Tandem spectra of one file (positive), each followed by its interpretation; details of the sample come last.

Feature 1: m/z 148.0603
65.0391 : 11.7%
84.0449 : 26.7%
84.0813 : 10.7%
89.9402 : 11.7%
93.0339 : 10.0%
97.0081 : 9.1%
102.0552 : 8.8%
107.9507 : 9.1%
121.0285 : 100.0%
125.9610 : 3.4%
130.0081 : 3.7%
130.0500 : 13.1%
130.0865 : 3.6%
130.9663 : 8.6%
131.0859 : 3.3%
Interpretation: Ion formula C5H10NO4+; adduct and structure open. Much of the strong signal is not assigned to this ion. The spectrum may be mixed. Observed at 4.0 min. CE 30.

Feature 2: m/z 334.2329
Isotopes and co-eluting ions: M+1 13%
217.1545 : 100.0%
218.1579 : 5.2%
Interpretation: Formula candidates: C15H32N3O5+ (78% of fragment height). The first would be C15H31N3O5 as [M+H]+. Observed at 4.0 min. CE 30.

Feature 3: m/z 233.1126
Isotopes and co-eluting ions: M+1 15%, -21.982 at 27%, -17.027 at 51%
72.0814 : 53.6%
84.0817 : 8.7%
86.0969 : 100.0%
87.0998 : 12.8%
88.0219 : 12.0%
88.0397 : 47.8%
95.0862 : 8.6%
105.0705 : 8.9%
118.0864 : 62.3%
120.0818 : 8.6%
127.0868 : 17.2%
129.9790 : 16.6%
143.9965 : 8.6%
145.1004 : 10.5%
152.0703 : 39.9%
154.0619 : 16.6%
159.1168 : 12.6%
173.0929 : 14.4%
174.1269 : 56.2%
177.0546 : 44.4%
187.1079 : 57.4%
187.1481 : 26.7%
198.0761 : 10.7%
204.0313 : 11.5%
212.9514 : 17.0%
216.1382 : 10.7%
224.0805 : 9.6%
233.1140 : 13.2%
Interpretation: Ion C9H17N2O5+, likely [M+H]+ of C9H16N2O5; structure open. Class: Carboxylic acids and derivatives. Estimated probability 0.75. Observed at 4.0 min. CE 30.
Peak formulas, by exact mass: 72.0814 = C4H10N+ | 84.0817 = C5H10N+ | 86.0969 = C5H12N+ | 88.0397 = C3H6NO2+ | 95.0862 = C7H11+ | 105.0705 = C8H9+ | 118.0864 = C5H12NO2+ | 120.0818 = C8H10N+ | 127.0868 = C6H11N2O+ | 152.0703 = C8H10NO2+ loss of CH7NO3 | 154.0619 = C8H10O3+• | 173.0929 = C7H13N2O3+ loss of C2H4O2 | 187.1079 = C8H15N2O3+ loss of CH2O2 | 198.0761 = C9H12NO4+ loss of H2O + NH3 | 233.1140 = precursor
Chance of each structure for C9H16N2O5 [M+H]+: Aspartyl-Valine, CC(C)C(NC(=O)C(N)CC(=O)O)C(=O)O 7% | 2-[[(2S)-2-amino-3-carboxypropanoyl]amino]pentanoic acid, CCCC(NC(=O)C(N)CC(=O)O)C(=O)O (in silico) 4% | other 89%

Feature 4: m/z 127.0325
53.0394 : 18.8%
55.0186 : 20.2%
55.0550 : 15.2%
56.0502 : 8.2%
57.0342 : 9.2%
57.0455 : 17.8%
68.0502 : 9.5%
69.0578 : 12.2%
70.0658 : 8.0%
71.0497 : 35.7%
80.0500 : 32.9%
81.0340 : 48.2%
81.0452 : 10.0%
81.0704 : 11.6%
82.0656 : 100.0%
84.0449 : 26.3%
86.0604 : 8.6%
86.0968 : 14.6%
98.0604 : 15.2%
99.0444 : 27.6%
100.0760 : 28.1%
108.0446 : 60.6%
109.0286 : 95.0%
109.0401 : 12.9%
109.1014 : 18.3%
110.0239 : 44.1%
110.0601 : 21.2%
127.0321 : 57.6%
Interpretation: Fragments with one fitting formula: 81.0452 C4H5N2+, 80.0500 C5H6N+, 68.0502 C4H6N+. The spectrum may be mixed. Observed at 4.0 min. CE 30.

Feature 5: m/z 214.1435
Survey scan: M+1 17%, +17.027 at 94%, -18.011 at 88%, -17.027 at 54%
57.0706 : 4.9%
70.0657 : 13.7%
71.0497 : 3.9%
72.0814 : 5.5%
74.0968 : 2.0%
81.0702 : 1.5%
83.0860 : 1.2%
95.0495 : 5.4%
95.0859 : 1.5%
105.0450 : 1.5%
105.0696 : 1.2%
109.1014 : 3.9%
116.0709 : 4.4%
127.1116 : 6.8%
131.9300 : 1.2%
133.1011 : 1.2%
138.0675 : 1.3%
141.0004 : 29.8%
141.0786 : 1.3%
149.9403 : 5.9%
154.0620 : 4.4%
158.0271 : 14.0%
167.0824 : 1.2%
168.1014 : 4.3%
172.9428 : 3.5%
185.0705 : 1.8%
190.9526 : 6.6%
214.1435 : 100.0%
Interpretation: Tentative composition C11H20NO3+. Another ion of the same compound would help confirm this. Observed at 4.0 min. CE 30.

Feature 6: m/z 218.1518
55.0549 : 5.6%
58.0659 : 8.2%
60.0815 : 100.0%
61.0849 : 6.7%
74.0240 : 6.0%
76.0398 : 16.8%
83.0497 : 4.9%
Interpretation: Fragments with one fitting formula: 76.0398 C2H6NO2+, 74.0240 C2H4NO2+, 60.0815 C3H10N+, 55.0549 C4H7+. The spectrum may be mixed. Observed at 4.0 min. CE 30.

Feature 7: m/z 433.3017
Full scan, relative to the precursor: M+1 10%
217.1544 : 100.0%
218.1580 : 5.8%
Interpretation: Tentative composition C20H41N4O6+. Estimated probability 0.53. Observed at 4.1 min. CE 30.
Peak formulas, by exact mass: 217.1544 = C10H21N2O3+

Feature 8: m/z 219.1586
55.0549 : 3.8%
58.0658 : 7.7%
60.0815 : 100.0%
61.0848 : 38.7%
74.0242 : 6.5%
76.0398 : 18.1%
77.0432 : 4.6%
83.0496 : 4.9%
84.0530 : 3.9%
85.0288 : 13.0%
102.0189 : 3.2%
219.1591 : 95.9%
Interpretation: Fragments with one fitting formula: 60.0815 C3H10N+, 58.0658 C3H8N+. Observed at 4.1 min. CE 30.

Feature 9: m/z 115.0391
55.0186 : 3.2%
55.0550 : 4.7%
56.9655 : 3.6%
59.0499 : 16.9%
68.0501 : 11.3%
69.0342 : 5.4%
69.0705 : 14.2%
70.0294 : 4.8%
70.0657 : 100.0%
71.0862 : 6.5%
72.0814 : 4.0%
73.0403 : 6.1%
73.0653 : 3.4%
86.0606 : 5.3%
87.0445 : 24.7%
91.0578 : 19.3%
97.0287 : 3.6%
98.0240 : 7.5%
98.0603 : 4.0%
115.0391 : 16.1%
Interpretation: Fragments with one fitting formula: 87.0445 C4H7O2+, 73.0403 C2H5N2O+, 69.0342 C4H5O+, 59.0499 C3H7O+. The spectrum may be mixed. Observed at 4.1 min. CE 30.

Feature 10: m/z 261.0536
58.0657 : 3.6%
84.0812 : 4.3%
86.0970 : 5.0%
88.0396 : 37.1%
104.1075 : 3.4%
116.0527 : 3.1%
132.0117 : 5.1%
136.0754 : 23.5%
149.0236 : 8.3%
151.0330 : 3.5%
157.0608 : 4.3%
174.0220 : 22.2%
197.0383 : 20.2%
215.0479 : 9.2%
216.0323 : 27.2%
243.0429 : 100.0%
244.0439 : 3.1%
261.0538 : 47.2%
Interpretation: Ion formula C9H13N2O5S+; adduct and structure open. Class: Carboxylic acids and derivatives. Estimated probability 1.00. Observed at 4.3 min. CE 30.
Peak formulas, by exact mass: 84.0812 = C5H10N+ | 88.0396 = C3H6NO2+ | 132.0117 = C4H6NO2S+ | 136.0754 = C8H10NO+ | 149.0236 = C8H5O3+ | 157.0608 = C6H9N2O3+ | 174.0220 = C6H8NO3S+ loss of C3H5NO2 | 197.0383 = C8H9N2O2S+ loss of CH2O2 + H2O | 216.0323 = C8H10NO4S+ loss of CH3NO | 261.0538 = precursor

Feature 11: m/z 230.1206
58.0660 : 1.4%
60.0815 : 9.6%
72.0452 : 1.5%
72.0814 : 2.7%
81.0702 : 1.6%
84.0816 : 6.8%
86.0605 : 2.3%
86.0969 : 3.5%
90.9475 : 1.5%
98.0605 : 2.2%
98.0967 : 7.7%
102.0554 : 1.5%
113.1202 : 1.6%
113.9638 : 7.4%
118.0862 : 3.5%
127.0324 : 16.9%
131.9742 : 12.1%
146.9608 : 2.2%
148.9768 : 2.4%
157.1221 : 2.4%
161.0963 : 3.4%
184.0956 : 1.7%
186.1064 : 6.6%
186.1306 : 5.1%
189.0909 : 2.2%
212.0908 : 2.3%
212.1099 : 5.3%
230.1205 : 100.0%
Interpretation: Mass differences fit H2O to 212.1099, CO2 to 186.1306. Fragments with one fitting formula: 118.0862 C5H12NO2+, 102.0554 C4H8NO2+, 98.0967 C6H12N+, 98.0605 C5H8NO+, 86.0969 C5H12N+, 86.0605 C4H8NO+, 84.0816 C5H10N+, 81.0702 C6H9+, 72.0814 C4H10N+, 72.0452 C3H6NO+. Possible markers: 86.0969 (leucine or isoleucine immonium), 84.0816 (lysine or pipecolate immonium). Observed at 4.4 min. CE 30.

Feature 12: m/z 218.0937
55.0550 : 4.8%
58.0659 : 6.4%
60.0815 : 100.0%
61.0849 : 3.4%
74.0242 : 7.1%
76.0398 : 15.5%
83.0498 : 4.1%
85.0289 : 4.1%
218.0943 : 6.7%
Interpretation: Formula candidates: C9H17NO3P+ (81% of fragment height). The first would be C9H16NO3P as [M+H]+. If C9H17NO3P+: main product ions: 60.0815 C3H10N+, 58.0659 C3H8N+, 55.0550 C4H7+. The spectrum may be mixed. Observed at 4.4 min. CE 30.

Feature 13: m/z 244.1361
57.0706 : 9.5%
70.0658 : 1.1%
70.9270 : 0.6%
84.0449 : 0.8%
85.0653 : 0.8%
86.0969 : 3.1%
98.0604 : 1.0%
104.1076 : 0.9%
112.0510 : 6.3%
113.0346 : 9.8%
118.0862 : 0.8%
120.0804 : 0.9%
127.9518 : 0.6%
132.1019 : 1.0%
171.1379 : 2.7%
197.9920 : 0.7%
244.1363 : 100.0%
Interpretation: Fragments with one fitting formula: 132.1019 C6H14NO2+, 118.0862 C5H12NO2+, 104.1076 C5H14NO+, 98.0604 C5H8NO+, 86.0969 C5H12N+, 85.0653 C5H9O+, 84.0449 C4H6NO+, 70.0658 C4H8N+, 57.0706 C4H9+. Possible markers: 86.0969 (leucine or isoleucine immonium). Observed at 4.6 min. CE 30.

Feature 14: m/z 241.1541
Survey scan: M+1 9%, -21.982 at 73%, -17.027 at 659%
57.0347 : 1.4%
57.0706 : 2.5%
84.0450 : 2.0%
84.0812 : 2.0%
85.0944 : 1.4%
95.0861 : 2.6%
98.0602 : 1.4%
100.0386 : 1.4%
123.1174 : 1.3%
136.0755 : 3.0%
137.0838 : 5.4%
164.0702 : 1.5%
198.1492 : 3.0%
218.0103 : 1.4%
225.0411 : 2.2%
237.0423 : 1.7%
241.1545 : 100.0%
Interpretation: Tentative composition C12H21N2O3+. Estimated probability 0.76. Observed at 4.6 min. CE 30.
Peak formulas, by exact mass: 57.0706 = C4H9+ | 84.0450 = C4H6NO+ | 84.0812 = C5H10N+ | 95.0861 = C7H11+ | 98.0602 = C5H8NO+ | 100.0386 = C4H6NO2+ | 123.1174 = C9H15+ | 136.0755 = C8H10NO+ | 137.0838 = C8H11NO+• | 164.0702 = C9H10NO2+ loss of C3H11NO | 198.1492 = C11H20NO2+ loss of HNCO | 241.1545 = precursor

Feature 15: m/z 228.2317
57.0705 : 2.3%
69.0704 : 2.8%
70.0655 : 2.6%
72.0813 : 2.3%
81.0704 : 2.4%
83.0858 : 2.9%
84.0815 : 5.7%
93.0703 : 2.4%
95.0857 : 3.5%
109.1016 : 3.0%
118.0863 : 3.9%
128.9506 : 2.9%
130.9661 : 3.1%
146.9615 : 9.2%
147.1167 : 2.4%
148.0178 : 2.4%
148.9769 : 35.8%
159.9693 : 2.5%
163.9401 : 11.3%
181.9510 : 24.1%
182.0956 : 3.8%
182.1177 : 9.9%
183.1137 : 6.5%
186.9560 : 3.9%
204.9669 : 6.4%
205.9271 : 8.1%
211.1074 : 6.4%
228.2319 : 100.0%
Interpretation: Tentative composition C14H30NO+. This spectrum alone may not be enough to confirm it. The spectrum may be mixed. Observed at 4.6 min. CE 30.

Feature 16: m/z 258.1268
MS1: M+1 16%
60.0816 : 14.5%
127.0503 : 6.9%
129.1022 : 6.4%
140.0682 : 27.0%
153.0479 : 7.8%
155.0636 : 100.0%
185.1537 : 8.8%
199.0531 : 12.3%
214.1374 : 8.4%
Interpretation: Tentative composition C11H20N3O2S+. Estimated probability 0.81. Observed at 4.6 min. CE 30.
Peak formulas, by exact mass: 60.0816 = C3H10N+ | 127.0503 = C5H7N2O2+ | 129.1022 = C6H13N2O+ | 153.0479 = C7H9N2S+ | 155.0636 = C7H11N2S+ | 199.0531 = C8H11N2O2S+ loss of C3H9N | 214.1374 = C10H20N3S+ loss of CO2

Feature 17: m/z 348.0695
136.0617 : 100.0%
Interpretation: Tentatively adenosine 5'-monophosphate, Nc1ncnc2c1ncn2C1OC(COP(=O)(O)O)C(O)C1O or a related isomer (C10H14N5O7P, [M+H]+). Estimated probability 0.52. Observed at 4.7 min. CE 30.
Chance of each structure for C10H14N5O7P [M+H]+: 2'-Adenylic acid, Nc1ncnc2c1ncn2C1OC(CO)C(O)C1OP(=O)(O)O 28% | 3'-AMP, Nc1ncnc2c1ncn2C1OC(CO)C(OP(=O)(O)O)C1O 3% | adenosine 5'-monophosphate, Nc1ncnc2c1ncn2C1OC(COP(=O)(O)O)C(O)C1O 3% | other 66%

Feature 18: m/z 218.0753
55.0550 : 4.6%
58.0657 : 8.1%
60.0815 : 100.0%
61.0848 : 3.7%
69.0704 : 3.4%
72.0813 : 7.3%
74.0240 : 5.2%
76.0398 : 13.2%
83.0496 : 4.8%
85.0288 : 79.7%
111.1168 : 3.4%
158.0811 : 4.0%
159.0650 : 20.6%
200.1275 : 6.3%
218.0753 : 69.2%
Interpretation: Fragments with one fitting formula: 76.0398 C2H6NO2+, 74.0240 C2H4NO2+. The spectrum may be mixed. Observed at 4.8 min. CE 30.

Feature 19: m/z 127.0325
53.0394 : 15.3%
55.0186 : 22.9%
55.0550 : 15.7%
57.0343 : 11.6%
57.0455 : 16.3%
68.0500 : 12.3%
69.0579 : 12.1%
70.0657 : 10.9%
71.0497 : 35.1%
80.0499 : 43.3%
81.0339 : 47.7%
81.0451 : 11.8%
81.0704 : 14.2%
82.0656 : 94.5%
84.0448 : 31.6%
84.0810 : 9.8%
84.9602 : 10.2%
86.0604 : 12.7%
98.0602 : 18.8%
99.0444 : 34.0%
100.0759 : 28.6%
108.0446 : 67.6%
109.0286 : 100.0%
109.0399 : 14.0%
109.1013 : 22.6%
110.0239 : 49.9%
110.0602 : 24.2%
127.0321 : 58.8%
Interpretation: Fragments with one fitting formula: 81.0451 C4H5N2+, 80.0499 C5H6N+, 68.0500 C4H6N+. The spectrum may be mixed. Observed at 4.8 min. CE 30.

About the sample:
Organism or sample type: Mus musculus
MS platform: Thermo Q Exactive Orbitrap
Study design: Mice underwent unilateral renal ischemia-reperfusion (UIR) or sham surgery, then received FG4592 or vehicle daily for 18 days. Kidney metabolomes at day 21 were compared to study the AKI to CKD transition and the effect of FG4592.
Sample: treatment: sham surgery; method: positive mode; strain: C57BL/6; time: day 21 after surgery; material: kidney
Study: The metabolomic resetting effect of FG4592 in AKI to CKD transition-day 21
